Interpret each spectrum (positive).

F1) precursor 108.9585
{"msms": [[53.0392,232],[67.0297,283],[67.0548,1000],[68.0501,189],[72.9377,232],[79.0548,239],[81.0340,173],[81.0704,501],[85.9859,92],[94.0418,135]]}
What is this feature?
Losses from the precursor: 2 H2O to 72.9377. RT = 147 s

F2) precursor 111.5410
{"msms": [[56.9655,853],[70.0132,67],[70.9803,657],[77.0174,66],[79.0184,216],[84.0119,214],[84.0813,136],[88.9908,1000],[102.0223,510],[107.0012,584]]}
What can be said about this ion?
Unassigned. RT = 172 s

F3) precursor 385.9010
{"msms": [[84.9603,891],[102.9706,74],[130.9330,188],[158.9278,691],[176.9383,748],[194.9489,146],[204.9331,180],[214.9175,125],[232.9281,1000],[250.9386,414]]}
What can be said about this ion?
Reads as inorganic or metal-containing ion. (p = 0.80). RT = 181 s

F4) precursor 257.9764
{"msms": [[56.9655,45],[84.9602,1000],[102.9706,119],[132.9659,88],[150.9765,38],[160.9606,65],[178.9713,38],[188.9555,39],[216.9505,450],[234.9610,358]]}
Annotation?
Reads as inorganic or metal-containing ion. (p = 0.80). RT = 184 s

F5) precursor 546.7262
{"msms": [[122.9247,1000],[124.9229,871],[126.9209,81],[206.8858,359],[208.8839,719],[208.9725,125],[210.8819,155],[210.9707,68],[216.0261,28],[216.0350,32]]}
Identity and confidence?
Reads as inorganic or metal-containing ion. (p = 0.80). RT = 187 s

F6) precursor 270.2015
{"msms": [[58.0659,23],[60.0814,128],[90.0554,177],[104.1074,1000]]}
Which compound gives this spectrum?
By mass alone: 104.1074 C5H14NO+, 60.0814 C3H10N+. Often a marker: 104.1074 (choline); isomers are possible. RT = 198 s

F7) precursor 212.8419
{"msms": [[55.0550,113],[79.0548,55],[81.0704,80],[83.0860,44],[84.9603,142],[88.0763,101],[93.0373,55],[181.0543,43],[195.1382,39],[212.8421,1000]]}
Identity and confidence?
Not annotated. RT = 223 s

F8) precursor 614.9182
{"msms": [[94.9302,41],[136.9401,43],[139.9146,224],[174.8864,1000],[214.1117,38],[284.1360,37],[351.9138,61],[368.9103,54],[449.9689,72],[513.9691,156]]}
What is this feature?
Reads as inorganic or metal-containing ion. (p = 0.80). RT = 225 s

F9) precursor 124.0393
{"msms": [[54.0345,18,"C3H4N+ (loss of C3H2O2)"],[69.0454,29],[78.0344,38,"C5H4N+ (loss of CH2O2)"],[78.9976,29],[80.0500,224,"C5H6N+ (loss of CO2)"],[81.0453,20],[83.0609,23],[96.0449,178,"C5H6NO+ (loss of CO)"],[97.0080,38],[124.0395,1000,"C6H6NO2+ precursor"]]}
Identity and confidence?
Tentatively nicotinic acid, O=C(O)c1cccnc1 (C6H5NO2, [M+H]+). Class: Pyridines and derivatives. (p = 0.63). RT = 292 s.
Possible structures for C6H5NO2 [M+H]+ (probability): nicotinic acid, O=C(O)c1cccnc1, p=0.63; Isonicotinic acid, O=C(O)c1ccncc1, p=0.07; 1,4-dihydrofuro[3,4-b]pyrrol-6-one, O=C1OCc2cc[nH]c21, p=0.03; not listed, p=0.27

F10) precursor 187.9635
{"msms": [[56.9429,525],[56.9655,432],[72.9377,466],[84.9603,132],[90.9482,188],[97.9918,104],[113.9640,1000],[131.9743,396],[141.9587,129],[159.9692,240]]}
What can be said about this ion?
Reads as inorganic or metal-containing ion. (p = 0.80). RT = 324 s

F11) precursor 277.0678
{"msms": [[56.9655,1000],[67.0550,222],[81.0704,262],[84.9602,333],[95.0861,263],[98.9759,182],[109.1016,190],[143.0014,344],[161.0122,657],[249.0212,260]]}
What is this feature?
By mass alone: 109.1016 C8H13+, 95.0861 C7H11+, 81.0704 C6H9+, 67.0550 C5H7+. RT = 329 s

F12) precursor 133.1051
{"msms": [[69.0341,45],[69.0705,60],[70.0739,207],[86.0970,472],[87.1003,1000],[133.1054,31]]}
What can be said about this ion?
Ion formula C6H14NO2+; adduct and structure open. The selected precursor is its M+1 isotope peak. RT = 334 s

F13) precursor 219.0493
{"msms": [[56.9655,170],[71.0134,1000,"C3H3O2+ (loss of C5H8O5)"],[72.9377,161],[75.0447,192,"C3H7O2+ (loss of C5H4O5)"],[90.9482,183],[103.0393,244,"C4H7O3+ (loss of C4H4O4)"],[128.9635,171],[131.0340,505,"C5H7O4+ (loss of C3H4O3)"],[159.0288,610,"C6H7O5+ (loss of C2H4O2)"],[190.9639,157]]}
What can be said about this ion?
C8H11O7+; most likely C8H10O7 as [M+H]+. No structure assigned. (p = 0.85). RT = 335 s

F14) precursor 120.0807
{"msms": [[56.9655,288],[65.0393,125,"C5H5+ (loss of C3H5N)"],[74.0606,85],[91.0547,118,"C7H7+ (loss of CH3N)"],[92.0500,163,"C6H6N+ (loss of C2H4)"],[93.0704,113,"C7H9+ (loss of HCN)"],[95.0497,67],[97.0081,154],[103.0546,738,"C8H7+ (loss of NH3)"],[120.0810,1000,"C8H10N+ precursor"]]}
Identity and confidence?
Best ion formula, uncertain: C8H10N+. This spectrum alone may not be enough to confirm it. (p = 0.83). RT = 350 s

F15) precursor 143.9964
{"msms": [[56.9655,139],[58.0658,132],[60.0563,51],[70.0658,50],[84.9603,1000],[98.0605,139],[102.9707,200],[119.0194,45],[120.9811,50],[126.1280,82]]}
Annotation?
Reads as inorganic or metal-containing ion. (p = 0.80). RT = 354 s

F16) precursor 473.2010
{"msms": [[67.0549,389,"C5H7+"],[85.0290,150,"C4H5O2+"],[85.0653,86,"C5H9O+"],[93.0704,135,"C7H9+"],[95.0860,1000,"C7H11+"],[123.0807,252,"C8H11O+"],[135.1168,92,"C10H15+"],[149.0963,167,"C10H13O+"],[189.1275,191,"C13H17O+"],[207.1380,161,"C13H19O2+"]]}
Identity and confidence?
C22H33O11+; most likely C22H32O11 as [M+H]+. No structure assigned. (p = 0.76). RT = 504 s

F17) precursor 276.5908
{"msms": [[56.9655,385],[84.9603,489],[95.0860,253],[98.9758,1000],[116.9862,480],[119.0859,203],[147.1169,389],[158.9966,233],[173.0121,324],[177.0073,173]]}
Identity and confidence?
No annotation. RT = 505 s

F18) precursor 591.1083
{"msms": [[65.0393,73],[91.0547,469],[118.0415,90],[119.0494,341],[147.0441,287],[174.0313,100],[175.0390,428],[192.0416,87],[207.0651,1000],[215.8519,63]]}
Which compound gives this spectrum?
Formula candidates: C25H23N2O15+ 0.16; C28H24NaO13+ 0.10. By mass alone: 91.0547 C7H7+, 65.0393 C5H5+. Often a marker: 91.0547 (benzyl or tropylium); isomers are possible. RT = 545 s

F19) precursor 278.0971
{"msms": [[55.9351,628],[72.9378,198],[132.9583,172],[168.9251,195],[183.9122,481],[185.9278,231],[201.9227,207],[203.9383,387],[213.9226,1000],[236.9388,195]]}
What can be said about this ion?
Likely iron adduct ion: FeC11H25NOCl+. (p = 0.80). RT = 640 s

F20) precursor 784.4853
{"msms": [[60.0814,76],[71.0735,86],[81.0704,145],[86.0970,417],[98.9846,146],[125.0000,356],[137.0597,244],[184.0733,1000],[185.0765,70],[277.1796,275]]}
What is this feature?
By mass alone: 86.0970 C5H12N+, 81.0704 C6H9+, 60.0814 C3H10N+. RT = 904 s

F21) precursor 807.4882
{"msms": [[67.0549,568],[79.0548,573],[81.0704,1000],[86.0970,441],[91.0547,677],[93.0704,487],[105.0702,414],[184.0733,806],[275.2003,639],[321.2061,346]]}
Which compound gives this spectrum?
By mass alone: 105.0702 C8H9+, 93.0704 C7H9+, 91.0547 C7H7+, 86.0970 C5H12N+, 81.0704 C6H9+, 79.0548 C6H7+, 67.0549 C5H7+. Often a marker: 91.0547 (benzyl or tropylium); isomers are possible. RT = 997 s

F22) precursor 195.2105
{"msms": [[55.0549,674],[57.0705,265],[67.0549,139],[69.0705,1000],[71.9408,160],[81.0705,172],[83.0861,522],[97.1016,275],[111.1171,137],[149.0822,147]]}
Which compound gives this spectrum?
By mass alone: 111.1171 C8H15+, 97.1016 C7H13+, 83.0861 C6H11+, 81.0705 C6H9+, 69.0705 C5H9+, 67.0549 C5H7+, 57.0705 C4H9+, 55.0549 C4H7+. RT = 1034 s

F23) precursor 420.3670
{"msms": [[57.0706,104,"C4H9+"],[89.0602,1000],[93.0704,84,"C7H9+"],[107.0707,103,"C4H11O3+"],[133.0860,647],[142.0777,84],[151.0962,88,"C6H15O4+"],[177.1120,100],[195.1227,897,"C8H19O5+"],[217.0179,179]]}
What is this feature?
Best ion formula, uncertain: C23H50NO5+. This ion alone may not settle the call. (p = 0.88). RT = 1120 s

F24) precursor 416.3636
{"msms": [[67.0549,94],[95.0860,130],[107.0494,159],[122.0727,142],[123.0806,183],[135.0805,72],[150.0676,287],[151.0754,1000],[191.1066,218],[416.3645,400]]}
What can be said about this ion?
By mass alone: 107.0494 C7H7O+, 95.0860 C7H11+, 67.0549 C5H7+. RT = 1180 s

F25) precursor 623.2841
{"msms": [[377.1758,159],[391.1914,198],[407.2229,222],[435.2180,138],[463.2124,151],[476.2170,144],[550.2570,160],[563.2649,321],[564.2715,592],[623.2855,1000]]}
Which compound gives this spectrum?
Formula candidates: C33H44NaO10+ 0.14. Losses from the precursor: C2H4O2 to 563.2649. RT = 1263 s

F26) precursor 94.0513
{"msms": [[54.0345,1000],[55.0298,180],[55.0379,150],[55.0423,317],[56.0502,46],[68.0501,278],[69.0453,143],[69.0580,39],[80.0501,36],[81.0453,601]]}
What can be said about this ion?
By mass alone: 81.0453 C4H5N2+, 55.0298 C2H3N2+, 54.0345 C3H4N+. RT = 1266 s

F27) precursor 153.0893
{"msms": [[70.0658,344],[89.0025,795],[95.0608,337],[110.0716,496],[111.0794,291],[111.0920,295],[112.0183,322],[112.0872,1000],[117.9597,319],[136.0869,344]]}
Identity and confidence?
Losses from the precursor: C2H2O to 111.0794. By mass alone: 136.0869 C7H10N3+, 112.0872 C5H10N3+, 111.0920 C6H11N2+, 110.0716 C5H8N3+, 95.0608 C5H7N2+. Often a marker: 110.0716 (histidine immonium); isomers are possible. RT = 1287 s

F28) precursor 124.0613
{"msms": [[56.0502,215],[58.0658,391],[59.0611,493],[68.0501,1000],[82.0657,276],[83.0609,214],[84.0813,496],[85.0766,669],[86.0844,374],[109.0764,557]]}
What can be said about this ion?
By mass alone: 85.0766 C4H9N2+, 59.0611 C2H7N2+, 58.0658 C3H8N+, 56.0502 C3H6N+. RT = 1299 s

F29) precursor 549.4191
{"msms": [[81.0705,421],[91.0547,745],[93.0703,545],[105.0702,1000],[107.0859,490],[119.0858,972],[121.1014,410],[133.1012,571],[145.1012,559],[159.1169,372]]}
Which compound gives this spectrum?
Formula candidates: C39H53N2+ 0.48. By mass alone: 159.1169 C12H15+, 145.1012 C11H13+, 133.1012 C10H13+, 121.1014 C9H13+, 119.0858 C9H11+, 107.0859 C8H11+, 105.0702 C8H9+, 93.0703 C7H9+, 91.0547 C7H7+, 81.0705 C6H9+. Often a marker: 91.0547 (benzyl or tropylium); isomers are possible. RT = 1329 s

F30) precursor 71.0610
{"msms": [[54.0345,119,"C3H4N+ (loss of NH3)"],[56.0502,30],[69.0534,5],[71.0610,1000,"C3H7N2+ precursor"]]}
Best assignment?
C3H7N2+; most likely C3H6N2 as [M+H]+. No structure assigned. (p = 0.78). RT = 1363 s.
Possible structures for C3H6N2 [M+H]+ (probability): Aminopropionitrile, N#CCCN, p=0.17; 2-Imidazoline, C1=NCCN1, p=0.04; not listed, p=0.79

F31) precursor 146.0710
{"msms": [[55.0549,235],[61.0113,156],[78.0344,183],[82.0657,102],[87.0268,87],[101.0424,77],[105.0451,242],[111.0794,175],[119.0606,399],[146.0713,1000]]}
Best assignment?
Ion formula C8H8N3+; adduct and structure open. RT = 1371 s

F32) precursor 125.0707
{"msms": [[54.0345,64,"C3H4N+ (loss of C3H5NO)"],[56.0502,108,"C3H6N+ (loss of C3H3NO)"],[82.0487,102],[82.0657,71,"C5H8N+ (loss of HNCO)"],[83.0610,1000,"C4H7N2+ (loss of C2H2O)"],[84.0642,68],[84.0814,81],[97.0764,89,"C5H9N2+ (loss of CO)"],[108.0811,67],[125.0711,187,"C6H9N2O+ precursor"]]}
Which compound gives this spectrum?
C6H9N2O+; most likely C6H8N2O as [M+H]+. No structure assigned. (p = 0.76). RT = 1389 s

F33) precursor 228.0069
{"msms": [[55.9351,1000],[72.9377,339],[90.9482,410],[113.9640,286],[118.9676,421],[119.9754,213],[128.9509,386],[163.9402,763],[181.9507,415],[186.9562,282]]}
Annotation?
Reads as inorganic or metal-containing ion. (p = 0.80). RT = 1396 s

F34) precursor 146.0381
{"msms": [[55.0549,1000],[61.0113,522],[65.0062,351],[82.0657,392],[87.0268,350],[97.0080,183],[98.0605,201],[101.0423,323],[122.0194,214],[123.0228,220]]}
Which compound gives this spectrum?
By mass alone: 98.0605 C5H8NO+, 82.0657 C5H8N+, 55.0549 C4H7+. RT = 1444 s

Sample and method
Sample origin: Arabidopsis thaliana
MS platform: Q Exactive
Preparation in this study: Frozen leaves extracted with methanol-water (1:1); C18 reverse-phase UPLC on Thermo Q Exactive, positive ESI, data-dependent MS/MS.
Run details: method: C18 reverse phase, positive ESI, Q Exactive; genotype: wild type (Col); extract: methanol-water (1:1); treatment: wounding; time: 3 h after wounding; material: leaves; setting: far-red enriched light
Study: Athaliana WT mutant 0-6h positive mode
